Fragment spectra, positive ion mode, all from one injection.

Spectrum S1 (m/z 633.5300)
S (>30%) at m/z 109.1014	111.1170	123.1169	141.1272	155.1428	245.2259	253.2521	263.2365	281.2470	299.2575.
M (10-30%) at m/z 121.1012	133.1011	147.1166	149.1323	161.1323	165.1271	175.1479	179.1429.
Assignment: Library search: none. No formula scored well. Low-mass fragments fit 123.1169 C9H15+, 111.1170 C8H15+, 109.1014 C8H13+. Elutes at 5.1 min.

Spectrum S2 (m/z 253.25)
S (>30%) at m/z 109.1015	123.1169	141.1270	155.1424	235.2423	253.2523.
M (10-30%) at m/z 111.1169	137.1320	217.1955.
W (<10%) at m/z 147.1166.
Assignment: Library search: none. No formula scored well. Elutes at 5.1 min.

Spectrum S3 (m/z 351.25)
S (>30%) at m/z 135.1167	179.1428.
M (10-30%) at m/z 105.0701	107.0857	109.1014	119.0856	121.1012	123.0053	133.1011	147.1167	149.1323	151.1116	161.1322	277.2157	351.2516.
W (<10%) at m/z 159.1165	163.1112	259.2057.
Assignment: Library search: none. No formula scored well. Low-mass fragments fit 135.1167 C10H15+, 119.0856 C9H11+, 107.0857 C8H11+. Elutes at 5.1 min.

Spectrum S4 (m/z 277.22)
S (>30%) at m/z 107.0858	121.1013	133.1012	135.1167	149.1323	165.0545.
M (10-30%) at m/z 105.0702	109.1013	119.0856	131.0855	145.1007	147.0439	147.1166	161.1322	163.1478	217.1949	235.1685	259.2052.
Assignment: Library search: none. No formula scored well. Elutes at 5.1 min.

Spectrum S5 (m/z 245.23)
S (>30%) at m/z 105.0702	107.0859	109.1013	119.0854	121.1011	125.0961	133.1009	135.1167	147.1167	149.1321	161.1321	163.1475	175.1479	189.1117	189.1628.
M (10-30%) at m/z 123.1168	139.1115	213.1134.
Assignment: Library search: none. No formula scored well. Elutes at 5.1 min.

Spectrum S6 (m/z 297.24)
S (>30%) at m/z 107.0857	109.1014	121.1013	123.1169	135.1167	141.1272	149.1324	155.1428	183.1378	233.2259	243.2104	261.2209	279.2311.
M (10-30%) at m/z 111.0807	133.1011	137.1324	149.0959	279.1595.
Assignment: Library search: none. No formula scored well. Elutes at 5.1 min.

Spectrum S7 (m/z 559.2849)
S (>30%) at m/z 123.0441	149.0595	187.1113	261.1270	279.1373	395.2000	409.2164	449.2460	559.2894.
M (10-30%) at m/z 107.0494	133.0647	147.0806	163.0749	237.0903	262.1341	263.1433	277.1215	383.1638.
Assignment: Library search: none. No formula scored well. Low-mass fragments fit 107.0494 C7H7O+. Elutes at 5.2 min.

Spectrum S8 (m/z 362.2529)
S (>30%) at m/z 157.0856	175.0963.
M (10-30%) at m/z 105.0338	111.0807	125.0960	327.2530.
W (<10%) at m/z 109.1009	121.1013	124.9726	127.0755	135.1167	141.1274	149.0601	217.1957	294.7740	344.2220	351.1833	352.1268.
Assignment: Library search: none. No formula scored well. Low-mass fragments fit 135.1167 C10H15+, 127.0755 C7H11O2+, 111.0807 C7H11O+. Elutes at 5.2 min.

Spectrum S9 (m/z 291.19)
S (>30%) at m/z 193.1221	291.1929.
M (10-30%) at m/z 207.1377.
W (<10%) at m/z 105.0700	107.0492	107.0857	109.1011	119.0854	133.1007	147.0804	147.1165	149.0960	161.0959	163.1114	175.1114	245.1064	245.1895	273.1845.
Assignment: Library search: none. No formula scored well. Low-mass fragments fit 119.0854 C9H11+, 109.1011 C8H13+, 107.0857 C8H11+. Elutes at 5.2 min.

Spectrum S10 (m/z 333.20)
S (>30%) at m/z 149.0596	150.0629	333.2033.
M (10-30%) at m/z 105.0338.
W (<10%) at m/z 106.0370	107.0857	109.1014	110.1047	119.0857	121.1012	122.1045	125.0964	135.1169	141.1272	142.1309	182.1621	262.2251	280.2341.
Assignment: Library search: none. No formula scored well. Low-mass fragments fit 109.1014 C8H13+. Elutes at 5.2 min.

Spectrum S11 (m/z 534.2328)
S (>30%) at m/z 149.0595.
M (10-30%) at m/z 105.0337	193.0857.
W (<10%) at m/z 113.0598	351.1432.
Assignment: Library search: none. No formula scored well. Elutes at 5.2 min.

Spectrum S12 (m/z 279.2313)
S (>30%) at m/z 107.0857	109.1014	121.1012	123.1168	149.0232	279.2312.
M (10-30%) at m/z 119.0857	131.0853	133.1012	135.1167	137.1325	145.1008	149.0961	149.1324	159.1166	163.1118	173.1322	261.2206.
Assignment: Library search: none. No formula scored well. Low-mass fragments fit 123.1168 C9H15+, 109.1014 C8H13+, 107.0857 C8H11+. Elutes at 5.2 min.

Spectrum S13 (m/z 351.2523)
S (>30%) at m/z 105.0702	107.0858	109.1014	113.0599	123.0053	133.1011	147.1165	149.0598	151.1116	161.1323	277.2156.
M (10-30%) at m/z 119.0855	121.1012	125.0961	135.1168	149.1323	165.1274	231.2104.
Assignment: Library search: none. No formula scored well. Low-mass fragments fit 133.1011 C10H13+, 113.0599 C6H9O2+, 107.0858 C8H11+. Elutes at 5.3 min.

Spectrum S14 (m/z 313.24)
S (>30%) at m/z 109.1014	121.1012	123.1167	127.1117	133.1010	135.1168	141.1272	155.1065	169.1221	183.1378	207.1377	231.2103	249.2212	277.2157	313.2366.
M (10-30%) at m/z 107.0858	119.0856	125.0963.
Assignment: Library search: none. No formula scored well. Low-mass fragments fit 135.1168 C10H15+, 123.1167 C9H15+, 109.1014 C8H13+. Elutes at 5.3 min.

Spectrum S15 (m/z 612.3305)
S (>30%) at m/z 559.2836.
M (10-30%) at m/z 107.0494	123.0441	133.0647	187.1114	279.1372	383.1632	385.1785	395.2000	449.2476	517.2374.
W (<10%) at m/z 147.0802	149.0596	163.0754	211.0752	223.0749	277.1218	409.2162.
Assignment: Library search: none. No formula scored well. Low-mass fragments fit 123.0441 C7H7O2+, 107.0494 C7H7O+. Elutes at 5.3 min.

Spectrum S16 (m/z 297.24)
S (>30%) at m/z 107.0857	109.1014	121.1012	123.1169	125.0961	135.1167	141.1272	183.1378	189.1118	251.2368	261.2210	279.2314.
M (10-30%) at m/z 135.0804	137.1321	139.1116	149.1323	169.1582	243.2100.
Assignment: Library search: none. No formula scored well. Elutes at 5.3 min.

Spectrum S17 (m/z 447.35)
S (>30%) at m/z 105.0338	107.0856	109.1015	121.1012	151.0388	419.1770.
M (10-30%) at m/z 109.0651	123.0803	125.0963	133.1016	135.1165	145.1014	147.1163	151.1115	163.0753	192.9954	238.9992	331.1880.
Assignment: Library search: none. No formula scored well. Low-mass fragments fit 135.1165 C10H15+, 109.1015 C8H13+, 107.0856 C8H11+. Elutes at 5.3 min.

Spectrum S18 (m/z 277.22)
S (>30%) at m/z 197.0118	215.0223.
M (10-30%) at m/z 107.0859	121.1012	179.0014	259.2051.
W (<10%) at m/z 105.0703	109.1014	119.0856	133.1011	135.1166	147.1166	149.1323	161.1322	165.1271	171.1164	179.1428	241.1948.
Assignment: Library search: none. No formula scored well. Elutes at 5.3 min.

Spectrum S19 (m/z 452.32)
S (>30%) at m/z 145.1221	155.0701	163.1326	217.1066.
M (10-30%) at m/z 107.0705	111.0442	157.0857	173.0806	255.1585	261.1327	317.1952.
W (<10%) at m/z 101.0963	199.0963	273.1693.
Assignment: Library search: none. No formula scored well. Low-mass fragments fit 163.1326 C8H19O3+, 111.0442 C6H7O2+, 107.0705 C4H11O3+. Elutes at 5.4 min.

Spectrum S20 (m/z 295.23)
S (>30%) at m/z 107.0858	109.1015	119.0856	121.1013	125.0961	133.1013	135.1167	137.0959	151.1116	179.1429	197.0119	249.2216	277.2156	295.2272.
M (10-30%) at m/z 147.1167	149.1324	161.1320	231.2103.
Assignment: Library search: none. No formula scored well. Elutes at 5.4 min.

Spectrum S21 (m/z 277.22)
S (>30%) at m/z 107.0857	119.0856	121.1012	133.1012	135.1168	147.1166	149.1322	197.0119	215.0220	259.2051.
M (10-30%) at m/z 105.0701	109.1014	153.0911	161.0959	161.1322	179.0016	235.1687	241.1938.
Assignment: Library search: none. No formula scored well. Elutes at 5.4 min.

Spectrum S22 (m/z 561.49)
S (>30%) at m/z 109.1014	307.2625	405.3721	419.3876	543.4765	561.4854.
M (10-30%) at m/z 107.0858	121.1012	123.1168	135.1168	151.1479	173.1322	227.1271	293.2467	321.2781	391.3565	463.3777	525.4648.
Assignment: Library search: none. No formula scored well. Low-mass fragments fit 135.1168 C10H15+, 123.1168 C9H15+, 109.1014 C8H13+. Elutes at 5.5 min.

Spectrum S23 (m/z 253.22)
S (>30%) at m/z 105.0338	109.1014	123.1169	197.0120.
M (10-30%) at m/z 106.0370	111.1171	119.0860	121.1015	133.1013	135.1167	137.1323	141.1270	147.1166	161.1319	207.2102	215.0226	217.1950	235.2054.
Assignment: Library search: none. No formula scored well. Elutes at 5.5 min.

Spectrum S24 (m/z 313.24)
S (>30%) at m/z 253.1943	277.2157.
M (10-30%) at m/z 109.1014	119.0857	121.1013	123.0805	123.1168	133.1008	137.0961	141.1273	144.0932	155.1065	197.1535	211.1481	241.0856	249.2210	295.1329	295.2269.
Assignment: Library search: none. No formula scored well. Low-mass fragments fit 123.1168 C9H15+, 109.1014 C8H13+. Elutes at 5.6 min.

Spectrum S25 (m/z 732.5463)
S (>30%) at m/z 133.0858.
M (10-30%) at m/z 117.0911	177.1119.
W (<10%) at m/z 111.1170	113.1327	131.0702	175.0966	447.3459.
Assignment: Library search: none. No formula scored well. Low-mass fragments fit 117.0911 C6H13O2+, 111.1170 C8H15+. Elutes at 5.6 min.

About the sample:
Listed for the study as a whole: Homo sapiens, Felis catus
Mass spectrometer: qExactive
Extract: 70% methanol swab extract
Method: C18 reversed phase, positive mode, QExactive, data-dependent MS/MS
Study: Fermentation Festival Samples GNPS
